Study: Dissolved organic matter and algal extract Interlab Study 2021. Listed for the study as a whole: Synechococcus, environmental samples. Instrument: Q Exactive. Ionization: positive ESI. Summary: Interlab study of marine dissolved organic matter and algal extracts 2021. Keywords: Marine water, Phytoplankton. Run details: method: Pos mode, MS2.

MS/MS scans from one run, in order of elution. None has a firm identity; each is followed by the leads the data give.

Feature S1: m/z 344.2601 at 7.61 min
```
344.2599 Th / 100 = C22H34NO2+ precursor
226.2174 Th / 17 = C14H28NO+
229.1834 Th / 9 = C16H23N+•
214.1598 Th / 5 = C15H20N+
240.2333 Th / 3 = C15H30NO+
299.1659 Th / 2
81.0710 Th / 2 = C6H9+
285.1501 Th / 2
95.0864 Th / 2 = C7H11+
93.0709 Th / 2 = C7H9+
327.1638 Th / 1
230.1910 Th / 1 = C16H24N+
111.0445 Th / 1 = C6H7O2+
95.0502 Th / 1 = C6H7O+
119.0865 Th / 1 = C9H11+
97.0658 Th / 1 = C6H9O+
107.0865 Th / 1 = C8H11+
144.1388 Th / 1 = C8H18NO+
133.1018 Th / 1
281.1544 Th / 1
241.2369 Th / 1
197.1330 Th / 1 = C15H17+
67.0553 Th / 1 = C5H7+
157.1020 Th / 1 = C12H13+
109.1020 Th / 1 = C8H13+
183.1177 Th / 1 = C14H15+
69.0710 Th / 1 = C5H9+
145.1019 Th / 1 = C11H13+
```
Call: C22H34NO2+; most likely C22H33NO2 as [M+H]+. No structure assigned. (p = 0.72)

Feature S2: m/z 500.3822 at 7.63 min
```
59.0504 Th / 100 = C3H7O+
117.0919 Th / 34 = C6H13O2+
175.1338 Th / 12 = C9H19O3+
57.0347 Th / 7 = C3H5O+
233.1758 Th / 5 = C12H25O4+
101.0606 Th / 4 = C5H9O2+
115.0763 Th / 3
81.0710 Th / 3
109.0657 Th / 3
123.0814 Th / 3
135.0810 Th / 3
95.0501 Th / 2
95.0865 Th / 2
109.1022 Th / 2
107.0866 Th / 2
133.1014 Th / 2
99.0815 Th / 2
93.0709 Th / 2
69.0710 Th / 2
```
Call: Tentatively PPG (8), CC(O)COC(C)COC(C)COC(C)COC(C)COC(C)COC(C)COC(C)CO (C24H50O9, [M+NH4]+). (p = 0.57).
Candidates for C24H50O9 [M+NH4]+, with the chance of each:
PPG (8), CC(O)COC(C)COC(C)COC(C)COC(C)COC(C)COC(C)COC(C)CO: 0.57
CC(O)COC(C)COC(C)COC(C)COCC(C)OCC(C)OCC(C)OCC(C)O: 0.08
not listed: 0.35

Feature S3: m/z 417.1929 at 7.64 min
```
126.0227 Th / 100
417.1927 Th / 76 = C23H29O7+ precursor
81.0709 Th / 59 = C6H9+
107.0864 Th / 57 = C8H11+
93.0709 Th / 50 = C7H9+
69.0710 Th / 50 = C5H9+
109.1020 Th / 45 = C8H13+
95.0867 Th / 45 = C7H11+
119.0866 Th / 38 = C9H11+
95.0501 Th / 38 = C6H7O+
121.1020 Th / 37
109.0657 Th / 37 = C7H9O+
59.0503 Th / 36 = C3H7O+
135.0810 Th / 36
123.0813 Th / 36
121.0653 Th / 34 = C8H9O+
133.1020 Th / 33
83.0504 Th / 32 = C5H7O+
123.1175 Th / 31 = C9H15+
357.1707 Th / 31 = C21H25O5+
399.1796 Th / 31
83.0867 Th / 31 = C6H11+
147.0815 Th / 30 = C10H11O+
105.0708 Th / 30 = C8H9+
99.0450 Th / 30 = C5H7O2+
371.1873 Th / 29 = C22H27O5+
111.0448 Th / 29 = C6H7O2+
151.0764 Th / 29 = C9H11O2+
```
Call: C23H29O7+; most likely C23H28O7 as [M+H]+. No structure assigned. (p = 0.76)

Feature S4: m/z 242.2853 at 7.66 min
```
242.2852 Th / 100 = C16H36N+ precursor
142.1597 Th / 13 = C9H20N+
186.2225 Th / 6 = C12H28N+
183.1024 Th / 3
184.2068 Th / 3 = C12H26N+
123.0812 Th / 2
95.0866 Th / 2
81.0709 Th / 2
197.1338 Th / 2
100.1130 Th / 1 = C6H14N+
119.0864 Th / 1
97.0657 Th / 1
183.1178 Th / 1
107.0864 Th / 1
165.0922 Th / 1
137.0968 Th / 1
214.1228 Th / 1
111.0451 Th / 1
57.0709 Th / 1 = C4H9+
109.0658 Th / 1
67.0553 Th / 1
121.1021 Th / 1
93.0710 Th / 1
201.0928 Th / 1
169.1018 Th / 1
139.0756 Th / 1
187.1125 Th / 1
179.1075 Th / 1
```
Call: Tentatively Tetrabutylammonium, CCCC[N+](CCCC)(CCCC)CCCC or a related isomer (C16H36N, [M]+). Likely class: Organonitrogen compounds. (p = 0.65).
Candidates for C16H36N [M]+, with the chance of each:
Tetrabutylammonium, CCCC[N+](CCCC)(CCCC)CCCC: 0.18
not listed: 0.82

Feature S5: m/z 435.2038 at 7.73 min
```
288.2911 Th / 100
87.0452 Th / 33 = C4H7O2+
81.0710 Th / 30 = C6H9+
95.0866 Th / 28 = C7H11+
435.2049 Th / 26 = C23H31O8+ precursor
93.0710 Th / 25 = C7H9+
289.2943 Th / 25
83.0502 Th / 25 = C5H7O+
121.1022 Th / 24
95.0501 Th / 24 = C6H7O+
107.0862 Th / 23 = C8H11+
123.0812 Th / 23
109.1021 Th / 23 = C8H13+
69.0712 Th / 22 = C5H9+
109.0658 Th / 22 = C7H9O+
119.0864 Th / 22 = C9H11+
126.0228 Th / 22
85.0295 Th / 21 = C4H5O2+
97.0658 Th / 20 = C6H9O+
417.1919 Th / 19 = C23H29O7+
71.0503 Th / 18 = C4H7O+
105.0707 Th / 18 = C8H9+
133.1020 Th / 18
135.0811 Th / 17
137.0967 Th / 17 = C9H13O+
113.0606 Th / 16 = C6H9O2+
99.0451 Th / 16 = C5H7O2+
173.0966 Th / 16 = C12H13O+
```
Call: Tentative composition C23H31O8+. (p = 0.56)

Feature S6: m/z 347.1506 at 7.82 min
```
347.1496 Th / 100 = C19H23O6+ precursor
329.1764 Th / 65
273.1862 Th / 60
301.1814 Th / 49
107.0865 Th / 47 = C8H11+
283.1707 Th / 45
81.0710 Th / 43 = C6H9+
95.0865 Th / 43 = C7H11+
145.1020 Th / 41 = C11H13+
301.1453 Th / 40 = C18H21O4+
119.0862 Th / 40 = C9H11+
161.0967 Th / 39 = C11H13O+
329.1399 Th / 39 = C19H21O5+
93.0710 Th / 39 = C7H9+
133.1019 Th / 38
255.1750 Th / 38
121.1019 Th / 38
171.1173 Th / 38 = C13H15+
157.1019 Th / 37 = C12H13+
159.1175 Th / 37 = C12H15+
135.0812 Th / 35
109.0657 Th / 34 = C7H9O+
105.0707 Th / 34 = C8H9+
269.1553 Th / 34 = C18H21O2+
287.1304 Th / 33 = C17H19O4+
241.1229 Th / 33 = C16H17O2+
287.1660 Th / 33
199.1119 Th / 33
```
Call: The ion is C19H23O6+. (p = 0.92)

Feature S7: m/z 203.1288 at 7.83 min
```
125.0968 Th / 100 = C8H13O+
97.1021 Th / 95 = C7H13+
107.0864 Th / 33 = C8H11+
83.0866 Th / 31 = C6H11+
55.0554 Th / 27 = C4H7+
157.1018 Th / 26
203.1281 Th / 24 = C10H19O4+ precursor
175.1126 Th / 20
161.0967 Th / 17
135.0811 Th / 16
143.0864 Th / 14
119.0862 Th / 14 = C9H11+
67.0554 Th / 12 = C5H7+
79.0553 Th / 12 = C6H7+
159.1176 Th / 12
133.1017 Th / 12
105.0708 Th / 11 = C8H9+
153.0918 Th / 11 = C9H13O2+
81.0709 Th / 11 = C6H9+
185.0970 Th / 11
93.0708 Th / 10 = C7H9+
175.0760 Th / 10
147.1175 Th / 10
129.0707 Th / 10
91.0551 Th / 9 = C7H7+
147.0810 Th / 9
131.0861 Th / 9 = C10H11+
126.0557 Th / 9
```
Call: Tentatively COC(=O)CCCCCCCC(=O)O or a related isomer (C10H18O4, [M+H]+). (p = 0.51).
Candidates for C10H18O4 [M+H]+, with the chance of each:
COC(=O)CCCCCCCC(=O)O: 0.36
Sebacic acid, O=C(O)CCCCCCCCC(=O)O: 0.09
not listed: 0.55

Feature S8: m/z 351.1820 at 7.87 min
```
101.0607 Th / 100 = C5H9O2+
107.0865 Th / 61 = C8H11+
351.1822 Th / 56 = C19H27O6+ precursor
208.0611 Th / 56
93.0708 Th / 53 = C7H9+
207.0778 Th / 51
95.0865 Th / 51 = C7H11+
81.0710 Th / 50 = C6H9+
162.0557 Th / 49
121.1019 Th / 49
333.1715 Th / 47 = C19H25O5+
133.1018 Th / 45
123.0811 Th / 43
109.1020 Th / 43 = C8H13+
119.0863 Th / 42 = C9H11+
111.0813 Th / 38 = C7H11O+
109.0658 Th / 35 = C7H9O+
105.0708 Th / 35 = C8H9+
159.1178 Th / 35 = C12H15+
67.0553 Th / 35 = C5H7+
97.0658 Th / 33 = C6H9O+
135.1177 Th / 32 = C10H15+
287.1656 Th / 32 = C18H23O3+
145.1019 Th / 30 = C11H13+
147.1176 Th / 29 = C11H15+
69.0711 Th / 29 = C5H9+
157.1018 Th / 29 = C12H13+
259.2072 Th / 28
```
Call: Tentative composition C19H27O6+. (p = 0.72)

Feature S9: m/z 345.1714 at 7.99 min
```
345.1713 Th / 100 = C20H25O5+ precursor
241.2367 Th / 55
95.0865 Th / 50 = C7H11+
299.1650 Th / 46 = C19H23O3+
327.1604 Th / 40 = C20H23O4+
109.1021 Th / 38 = C8H13+
81.0709 Th / 38 = C6H9+
107.0864 Th / 33 = C8H11+
285.1502 Th / 30 = C18H21O3+
197.1337 Th / 27 = C15H17+
119.0861 Th / 27 = C9H11+
93.0709 Th / 27 = C7H9+
69.0711 Th / 26 = C5H9+
281.1547 Th / 26 = C19H21O2+
109.0658 Th / 25 = C7H9O+
121.1021 Th / 24
133.1018 Th / 24
67.0554 Th / 23 = C5H7+
267.1393 Th / 23 = C18H19O2+
225.1285 Th / 21 = C16H17O+
171.1173 Th / 21 = C13H15+
145.1017 Th / 20 = C11H13+
157.1019 Th / 20 = C12H13+
211.1481 Th / 20
105.0707 Th / 19 = C8H9+
131.0863 Th / 19 = C10H11+
173.0972 Th / 19 = C12H13O+
57.0711 Th / 19 = C4H9+
```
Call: C20H25O5+; most likely C20H24O5 as [M+H]+. No structure assigned. (p = 0.83)

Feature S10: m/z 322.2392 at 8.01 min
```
322.2393 Th / 100 = C19H32NO3+ precursor
290.2128 Th / 19 = C18H28NO2+
291.2162 Th / 2
262.2183 Th / 1 = C17H28NO+
109.0658 Th / 1 = C7H9O+
81.0708 Th / 1 = C6H9+
119.0864 Th / 1 = C9H11+
121.0656 Th / 1 = C8H9O+
189.1282 Th / 1 = C13H17O+
123.0811 Th / 1
151.0761 Th / 1 = C9H11O2+
179.1316 Th / 1
157.1021 Th / 1 = C12H13+
107.0865 Th / 1 = C8H11+
69.0709 Th / 1 = C5H9+
175.1127 Th / 1 = C12H15O+
217.1232 Th / 1
305.1765 Th / 1
109.1023 Th / 1
131.0862 Th / 1
192.1397 Th / 1
203.1081 Th / 1
177.0918 Th / 1
95.0867 Th / 1
161.0967 Th / 1
121.1021 Th / 1
97.0656 Th / 1
171.1173 Th / 1
```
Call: C19H32NO3+; most likely C19H31NO3 as [M+H]+. No structure assigned. (p = 0.84)

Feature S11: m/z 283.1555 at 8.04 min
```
107.0865 Th / 100 = C8H11+
223.1316 Th / 93
113.0607 Th / 90 = C6H9O2+
265.1447 Th / 87 = C15H21O4+
95.0865 Th / 86 = C7H11+
123.0813 Th / 85
181.0870 Th / 79 = C10H13O3+
81.0710 Th / 71 = C6H9+
125.0968 Th / 69 = C8H13O+
93.0709 Th / 65 = C7H9+
121.1022 Th / 63
139.0761 Th / 62 = C8H11O2+
109.1021 Th / 61 = C8H13+
111.0813 Th / 61 = C7H11O+
137.0968 Th / 59 = C9H13O+
205.1235 Th / 58 = C13H17O2+
97.0659 Th / 57 = C6H9O+
119.0865 Th / 57 = C9H11+
135.1175 Th / 54 = C10H15+
109.0657 Th / 54 = C7H9O+
149.0968 Th / 51 = C10H13O+
111.0452 Th / 50 = C6H7O2+
135.0809 Th / 47
219.1384 Th / 47 = C14H19O2+
163.1127 Th / 46 = C11H15O+
69.0711 Th / 45 = C5H9+
159.1176 Th / 45 = C12H15+
121.0657 Th / 43 = C8H9O+
```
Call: C15H23O5+; most likely C15H22O5 as [M+H]+. No structure assigned. (p = 0.90)

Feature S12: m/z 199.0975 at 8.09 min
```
139.0760 Th / 100 = C8H11O2+
167.0711 Th / 57 = C9H11O3+
111.0814 Th / 19 = C7H11O+
93.0709 Th / 17 = C7H9+
163.1125 Th / 16
57.0347 Th / 13 = C3H5O+
181.1233 Th / 11
135.1175 Th / 9
121.1020 Th / 8
121.0656 Th / 7 = C8H9O+
107.0865 Th / 7 = C8H11+
83.0867 Th / 7 = C6H11+
140.0795 Th / 7
55.0190 Th / 7 = C3H3O+
79.0553 Th / 6 = C6H7+
95.0865 Th / 5 = C7H11+
81.0710 Th / 5 = C6H9+
97.0658 Th / 5 = C6H9O+
91.0552 Th / 5 = C7H7+
125.0968 Th / 4 = C8H13O+
125.0606 Th / 4 = C7H9O2+
69.0711 Th / 4
146.9620 Th / 4
145.1019 Th / 4
111.0451 Th / 4
115.0399 Th / 4
168.0746 Th / 4
171.1048 Th / 4
```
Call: C10H15O4+; most likely C10H14O4 as [M+H]+. No structure assigned. (p = 0.87)

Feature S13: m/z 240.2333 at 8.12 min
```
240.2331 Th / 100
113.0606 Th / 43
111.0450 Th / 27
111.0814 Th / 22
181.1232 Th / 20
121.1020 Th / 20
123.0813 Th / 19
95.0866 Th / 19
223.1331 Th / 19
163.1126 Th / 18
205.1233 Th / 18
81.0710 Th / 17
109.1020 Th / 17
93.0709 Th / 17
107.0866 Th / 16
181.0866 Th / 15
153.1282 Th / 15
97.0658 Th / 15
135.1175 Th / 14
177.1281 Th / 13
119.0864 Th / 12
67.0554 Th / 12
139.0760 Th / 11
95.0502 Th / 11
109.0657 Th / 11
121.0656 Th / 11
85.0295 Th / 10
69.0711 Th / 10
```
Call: Tentative composition C15H30NO+. The call may need more than this one scan.

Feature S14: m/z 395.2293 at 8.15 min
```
101.0607 Th / 100 = C5H9O2+
59.0504 Th / 82 = C3H7O+
167.0711 Th / 65 = C9H11O3+
143.0710 Th / 64 = C7H11O3+
113.0606 Th / 49 = C6H9O2+
81.0346 Th / 38 = C5H5O+
85.0296 Th / 28 = C4H5O2+
69.0346 Th / 28 = C4H5O+
139.0761 Th / 26 = C8H11O2+
185.0818 Th / 25 = C9H13O4+
87.0451 Th / 24 = C4H7O2+
83.0502 Th / 24 = C5H7O+
81.0709 Th / 18 = C6H9+
93.0710 Th / 18 = C7H9+
111.0449 Th / 17 = C6H7O2+
127.0396 Th / 17 = C6H7O3+
133.1022 Th / 16
123.0814 Th / 16
109.0656 Th / 16 = C7H9O+
97.0657 Th / 16 = C6H9O+
119.0863 Th / 15 = C9H11+
107.0866 Th / 15 = C8H11+
95.0865 Th / 15 = C7H11+
57.0346 Th / 14 = C3H5O+
117.0919 Th / 14 = C6H13O2+
95.0502 Th / 13 = C6H7O+
115.0761 Th / 13 = C6H11O2+
109.0294 Th / 13 = C6H5O2+
```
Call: Tentative composition C18H35O9+. (p = 0.59)

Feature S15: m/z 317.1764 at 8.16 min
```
317.1771 Th / 100 = C19H25O4+ precursor
257.1289 Th / 69
299.1657 Th / 48 = C19H23O3+
271.1705 Th / 41 = C18H23O2+
141.0554 Th / 36 = C7H9O3+
243.1211 Th / 32
271.1345 Th / 30 = C17H19O3+
302.0430 Th / 30
107.0865 Th / 30 = C8H11+
187.0614 Th / 29
95.0865 Th / 28 = C7H11+
91.0551 Th / 28 = C7H7+
97.0659 Th / 28 = C6H9O+
157.1021 Th / 27 = C12H13+
299.1294 Th / 27
197.1338 Th / 26 = C15H17+
169.1018 Th / 26 = C13H13+
159.1177 Th / 26 = C12H15+
109.0656 Th / 26 = C7H9O+
258.1127 Th / 26
93.0708 Th / 26 = C7H9+
171.1174 Th / 25 = C13H15+
81.0709 Th / 25 = C6H9+
145.1019 Th / 25 = C11H13+
211.1135 Th / 25 = C15H15O+
257.1554 Th / 24 = C17H21O2+
119.0864 Th / 23 = C9H11+
121.1018 Th / 22
```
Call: The ion is C19H25O4+. (p = 1.00)

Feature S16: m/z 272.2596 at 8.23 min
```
272.2595 Th / 100 = C16H34NO2+ precursor
104.0715 Th / 25 = C4H10NO2+
58.0663 Th / 18 = C3H8N+
57.0711 Th / 7 = C4H9+
71.0867 Th / 5 = C5H11+
85.1022 Th / 2 = C6H13+
215.0480 Th / 2
175.0161 Th / 2
157.1020 Th / 1
95.0863 Th / 1
187.0164 Th / 1
133.1018 Th / 1
145.1018 Th / 1
171.1178 Th / 1
199.1127 Th / 1
113.0604 Th / 1
213.1284 Th / 1
107.0863 Th / 1
119.0860 Th / 1
102.0560 Th / 1
159.1176 Th / 1
81.0709 Th / 1
227.1444 Th / 1
69.0709 Th / 1
143.0858 Th / 1
123.0811 Th / 1
93.0706 Th / 1
185.1329 Th / 1
```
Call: Likely 2-(Dodecyldimethylammonio)acetate, CCCCCCCCCCCC[N+](C)(C)CC(=O)[O-] or a close isomer (C16H33NO2, [M+H]+). Likely class: Carboxylic acids and derivatives. (p = 0.80).
Candidates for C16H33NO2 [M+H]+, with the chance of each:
2-(Dodecyldimethylammonio)acetate, CCCCCCCCCCCC[N+](C)(C)CC(=O)[O-]: 0.80
not listed: 0.20

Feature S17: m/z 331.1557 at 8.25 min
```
331.1557 Th / 100 = C19H23O5+ precursor
313.1816 Th / 84
285.1863 Th / 49
107.0865 Th / 48 = C8H11+
81.0710 Th / 40 = C6H9+
313.1451 Th / 39 = C19H21O4+
119.0864 Th / 39 = C9H11+
271.1359 Th / 36 = C17H19O3+
95.0866 Th / 35 = C7H11+
121.1020 Th / 34
285.1504 Th / 32 = C18H21O3+
157.1019 Th / 31 = C12H13+
225.1284 Th / 30 = C16H17O+
93.0710 Th / 29 = C7H9+
133.1020 Th / 29
109.1021 Th / 29 = C8H13+
69.0711 Th / 29 = C5H9+
173.0967 Th / 28 = C12H13O+
183.1173 Th / 28 = C14H15+
109.0659 Th / 28 = C7H9O+
271.1678 Th / 27
211.1131 Th / 27 = C15H15O+
253.1246 Th / 27 = C17H17O2+
105.0706 Th / 26 = C8H9+
88.0768 Th / 26
197.1333 Th / 26 = C15H17+
159.1178 Th / 26 = C12H15+
270.2802 Th / 24
```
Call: The ion is C19H23O5+. (p = 0.99)

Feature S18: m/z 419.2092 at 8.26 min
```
288.2909 Th / 100
289.2943 Th / 39
419.2116 Th / 39 = C23H31O7+ precursor
95.0866 Th / 37 = C7H11+
119.0863 Th / 37 = C9H11+
123.0812 Th / 36
113.0606 Th / 34 = C6H9O2+
81.0710 Th / 32 = C6H9+
93.0708 Th / 32 = C7H9+
107.0863 Th / 32 = C8H11+
109.0656 Th / 29 = C7H9O+
121.1023 Th / 29
55.0554 Th / 28 = C4H7+
59.0504 Th / 27 = C3H7O+
137.0464 Th / 27
133.1019 Th / 27
99.0452 Th / 27 = C5H7O2+
83.0503 Th / 27 = C5H7O+
95.0499 Th / 26 = C6H7O+
137.0968 Th / 25 = C9H13O+
109.1023 Th / 23 = C8H13+
97.0659 Th / 22 = C6H9O+
163.0759 Th / 21 = C10H11O2+
105.0707 Th / 21 = C8H9+
145.1021 Th / 21 = C11H13+
149.0967 Th / 21 = C10H13O+
401.1987 Th / 20 = C23H29O6+
69.0347 Th / 20 = C4H5O+
```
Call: Tentative composition C23H31O7+. This scan alone may not settle the call. (p = 0.75)

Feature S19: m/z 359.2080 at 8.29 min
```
59.0504 Th / 100 = C3H7O+
359.2067 Th / 43 = C18H31O7+ precursor
109.0294 Th / 40 = C6H5O2+
226.2177 Th / 27
125.0242 Th / 25 = C6H5O3+
111.0451 Th / 23 = C6H7O2+
167.0712 Th / 21 = C9H11O3+
81.0346 Th / 19 = C5H5O+
87.0452 Th / 16 = C4H7O2+
127.0397 Th / 14 = C6H7O3+
83.0503 Th / 14 = C5H7O+
139.0760 Th / 14 = C8H11O2+
185.0816 Th / 10 = C9H13O4+
149.0603 Th / 10 = C9H9O2+
57.0347 Th / 9 = C3H5O+
109.0657 Th / 9 = C7H9O+
121.0658 Th / 9 = C8H9O+
97.0657 Th / 9 = C6H9O+
97.0294 Th / 8 = C5H5O2+
115.0762 Th / 8 = C6H11O2+
117.0919 Th / 8 = C6H13O2+
95.0868 Th / 8 = C7H11+
81.0710 Th / 7 = C6H9+
341.1763 Th / 7
69.0711 Th / 7 = C5H9+
225.1105 Th / 7
133.1019 Th / 7
75.0452 Th / 7 = C3H7O2+
```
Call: C18H31O7+; most likely C18H30O7 as [M+H]+. No structure assigned. (p = 0.78)
